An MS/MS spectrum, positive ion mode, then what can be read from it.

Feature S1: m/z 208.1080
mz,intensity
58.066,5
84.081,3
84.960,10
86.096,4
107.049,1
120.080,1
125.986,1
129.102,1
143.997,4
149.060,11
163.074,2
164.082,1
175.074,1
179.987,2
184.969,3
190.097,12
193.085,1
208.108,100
Ion C10H14N3O2+, likely [M+H]+ of C10H13N3O2; structure open. Confidence 0.84. RT 80 s.
Assigned peaks: 58.066 C3H8N+ loss of C7H6N2O2; 84.081 C5H10N+ loss of C5H4N2O2; 107.049 C7H7O+ loss of C3H7N3O; 120.080 C8H10N+ loss of C2H4N2O2; 149.060 C9H9O2+ loss of CH5N3; 163.074 C8H9N3O+•; 164.082 C8H10N3O+ loss of C2H4O; 190.097 C10H12N3O+ loss of H2O; 208.108 precursor

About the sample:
Organism: Homo sapiens
Mass spectrometer: Q Exactive
Preparation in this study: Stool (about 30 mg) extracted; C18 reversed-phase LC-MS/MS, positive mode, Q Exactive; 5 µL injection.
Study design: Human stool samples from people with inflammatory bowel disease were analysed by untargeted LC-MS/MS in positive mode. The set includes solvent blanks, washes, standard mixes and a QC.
Sample metadata: material: feces; method: C18 reversed-phase, positive mode, Q Exactive; clinical group: inflammatory bowel disease
Title: SEED - Hyperbaric
Repository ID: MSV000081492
